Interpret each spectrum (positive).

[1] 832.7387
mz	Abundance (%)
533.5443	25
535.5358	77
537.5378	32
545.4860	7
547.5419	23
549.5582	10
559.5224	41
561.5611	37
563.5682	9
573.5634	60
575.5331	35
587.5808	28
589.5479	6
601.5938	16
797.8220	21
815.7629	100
Best ion formula, uncertain: C52H98NO6+. It comes off at 1623 s.

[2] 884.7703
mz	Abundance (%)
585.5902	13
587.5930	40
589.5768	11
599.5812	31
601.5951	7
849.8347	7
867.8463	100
Best ion formula, uncertain: C56H102NO6+. Some main peaks are unassigned, so the spectrum may be mixed. It comes off at 1625 s.

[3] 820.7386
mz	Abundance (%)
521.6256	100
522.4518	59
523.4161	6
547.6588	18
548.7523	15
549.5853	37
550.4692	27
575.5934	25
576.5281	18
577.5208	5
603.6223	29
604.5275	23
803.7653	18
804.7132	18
Best ion formula, uncertain: C51H98NO6+. It comes off at 1628 s.

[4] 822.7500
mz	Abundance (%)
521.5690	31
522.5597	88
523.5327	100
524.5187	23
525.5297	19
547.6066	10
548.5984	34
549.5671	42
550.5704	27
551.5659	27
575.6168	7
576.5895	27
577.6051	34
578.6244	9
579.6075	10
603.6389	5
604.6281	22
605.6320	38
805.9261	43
Best ion formula, uncertain: C51H98NO6+. What was isolated is the M+2 isotope of that ion. It comes off at 1631 s.

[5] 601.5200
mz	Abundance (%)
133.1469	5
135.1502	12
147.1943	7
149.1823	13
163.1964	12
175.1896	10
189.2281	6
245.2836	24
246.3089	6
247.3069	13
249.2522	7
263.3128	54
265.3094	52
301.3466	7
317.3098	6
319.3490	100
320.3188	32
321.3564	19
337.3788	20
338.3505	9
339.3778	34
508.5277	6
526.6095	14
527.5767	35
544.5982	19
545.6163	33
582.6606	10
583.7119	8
Best ion formula, uncertain: C39H69O4+. A better scan would help confirm this. It comes off at 1640 s.

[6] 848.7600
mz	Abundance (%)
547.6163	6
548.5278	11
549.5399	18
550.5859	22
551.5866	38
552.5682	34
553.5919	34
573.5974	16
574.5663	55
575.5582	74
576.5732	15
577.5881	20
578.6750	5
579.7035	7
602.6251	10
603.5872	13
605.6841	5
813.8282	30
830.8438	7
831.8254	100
Best ion formula, uncertain: C53H100NO6+. What was isolated is the M+2 isotope of that ion. It comes off at 1644 s.

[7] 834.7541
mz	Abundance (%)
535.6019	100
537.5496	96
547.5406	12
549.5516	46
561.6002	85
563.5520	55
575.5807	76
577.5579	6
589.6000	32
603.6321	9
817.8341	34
Ion formula C52H100NO6+; adduct and structure open. A better scan would help confirm this. It comes off at 1644 s.

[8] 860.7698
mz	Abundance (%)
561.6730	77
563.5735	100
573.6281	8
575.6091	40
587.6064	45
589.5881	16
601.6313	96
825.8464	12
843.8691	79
Best ion formula, uncertain: C54H102NO6+. It comes off at 1648 s.

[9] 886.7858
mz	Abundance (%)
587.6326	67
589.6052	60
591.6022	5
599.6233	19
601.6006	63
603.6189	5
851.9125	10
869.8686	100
Best ion formula, uncertain: C56H104NO6+. It comes off at 1650 s.

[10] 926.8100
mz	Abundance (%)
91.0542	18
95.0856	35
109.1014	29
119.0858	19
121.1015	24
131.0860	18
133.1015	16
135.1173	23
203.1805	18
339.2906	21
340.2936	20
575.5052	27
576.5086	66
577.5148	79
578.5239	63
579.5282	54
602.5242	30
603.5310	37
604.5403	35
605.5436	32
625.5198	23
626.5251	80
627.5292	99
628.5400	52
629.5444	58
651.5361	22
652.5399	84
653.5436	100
Ion formula C59H106NO6+; adduct and structure open. What was isolated is the M+2 isotope of that ion. It comes off at 1653 s.

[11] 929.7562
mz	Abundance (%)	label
597.6141	10
599.6566	25
623.6122	9
625.6299	40	C44H81O+
626.6586	4
647.6376	100	C43H83O3+
648.6285	9
649.6421	12
673.6556	57
674.6348	5
911.8751	7
Ion C59H102NaO6+, likely [M+Na]+ of C59H102O6; structure open. Likely class: Glycerolipids. A better scan would help confirm this. It comes off at 1655 s.

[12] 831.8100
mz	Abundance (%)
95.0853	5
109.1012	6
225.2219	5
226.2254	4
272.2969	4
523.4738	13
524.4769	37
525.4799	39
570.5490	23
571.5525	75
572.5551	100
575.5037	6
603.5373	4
Fragments with one fitting formula: 109.1012 C8H13+, 95.0853 C7H11+. It comes off at 1659 s.

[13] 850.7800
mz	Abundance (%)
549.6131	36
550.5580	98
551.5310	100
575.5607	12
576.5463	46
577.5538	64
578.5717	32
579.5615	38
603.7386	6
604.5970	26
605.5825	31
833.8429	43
Best ion formula, uncertain: C53H102NO6+. What was isolated is the M+2 isotope of that ion. It comes off at 1660 s.

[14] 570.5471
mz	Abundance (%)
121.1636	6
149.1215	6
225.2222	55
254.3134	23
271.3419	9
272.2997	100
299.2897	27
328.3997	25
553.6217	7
Best ion formula, uncertain: C35H72NO4+. A better scan would help confirm this. It comes off at 1661 s.

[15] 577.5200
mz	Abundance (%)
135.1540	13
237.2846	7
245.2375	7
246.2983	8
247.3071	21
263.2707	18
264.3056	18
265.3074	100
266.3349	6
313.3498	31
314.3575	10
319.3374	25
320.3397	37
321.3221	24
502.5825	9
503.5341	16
Ion formula C37H69O4+; adduct and structure open. A better scan would help confirm this. It comes off at 1663 s.

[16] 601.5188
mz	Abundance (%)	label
91.0541	6	C7H7+
93.0698	19	C7H9+
95.0854	68	C7H11+
97.1011	21	C7H13+
107.0856	17	C8H11+
109.1012	47	C8H13+
111.1169	10	C8H15+
119.0856	7	C9H11+
121.1014	38	C9H13+
123.1170	27	C9H15+
133.1014	11	C10H13+
135.1171	36	C10H15+
137.1328	14	C10H17+
147.1172	8	C11H15+
149.1328	20	C11H17+
151.1484	9	C11H19+
153.1277	5	C10H17O+
161.1328	10	C12H17+
163.1484	13	C12H19+
165.1642	6	C12H21+
175.1485	9	C13H19+
245.2270	9	C18H29+
247.2426	11	C18H31+
263.2375	28	C18H31O+
265.2529	19	C18H33O+
527.4841	6	C36H63O2+
545.4949	9	C36H65O3+
601.5202	100	precursor
Best ion formula, uncertain: C39H69O4+. It comes off at 1664 s.

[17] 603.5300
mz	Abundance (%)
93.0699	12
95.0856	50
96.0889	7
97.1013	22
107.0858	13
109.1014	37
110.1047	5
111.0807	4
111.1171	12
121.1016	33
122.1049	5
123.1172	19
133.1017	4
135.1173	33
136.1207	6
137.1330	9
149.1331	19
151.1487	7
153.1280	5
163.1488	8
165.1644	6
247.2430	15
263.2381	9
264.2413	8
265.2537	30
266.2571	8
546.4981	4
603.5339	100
Ranked ion formulas (unconfirmed): C34H71N2O6+ (score 0.60, explains 86%). Under C34H71N2O6+: assigned ions: 265.2537 C18H33O+, 263.2381 C18H31O+, 247.2430 C18H31+, 165.1644 C12H21+, 163.1488 C12H19+, 153.1280 C10H17O+, 151.1487 C11H19+, 149.1331 C11H17+, 137.1330 C10H17+, 135.1173 C10H15+, 133.1017 C10H13+, 123.1172 C9H15+, 121.1016 C9H13+, 111.1171 C8H15+, 111.0807 C7H11O+, 109.1014 C8H13+, 107.0858 C8H11+, 97.1013 C7H13+, 95.0856 C7H11+, 93.0699 C7H9+. It comes off at 1666 s.

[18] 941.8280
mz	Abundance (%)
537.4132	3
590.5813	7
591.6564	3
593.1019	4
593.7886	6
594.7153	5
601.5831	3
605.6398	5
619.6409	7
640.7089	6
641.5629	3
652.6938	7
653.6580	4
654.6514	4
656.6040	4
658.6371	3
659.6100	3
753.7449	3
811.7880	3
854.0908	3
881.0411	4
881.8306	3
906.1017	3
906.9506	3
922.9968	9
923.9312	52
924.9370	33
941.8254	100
Best ion formula, uncertain: C59H109N2O6+. Another ion of the same compound would help confirm this. It comes off at 1667 s.

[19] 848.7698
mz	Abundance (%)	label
549.6125	24
551.5577	75
575.5624	100
577.5555	14	C38H73O3+
603.5945	7
831.8185	9
Ion formula C53H102NO6+; adduct and structure open. Likely class: Glycerolipids. A better scan would help confirm this. It comes off at 1668 s.

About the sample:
Instrument: LTQ Velos ETD
Preparation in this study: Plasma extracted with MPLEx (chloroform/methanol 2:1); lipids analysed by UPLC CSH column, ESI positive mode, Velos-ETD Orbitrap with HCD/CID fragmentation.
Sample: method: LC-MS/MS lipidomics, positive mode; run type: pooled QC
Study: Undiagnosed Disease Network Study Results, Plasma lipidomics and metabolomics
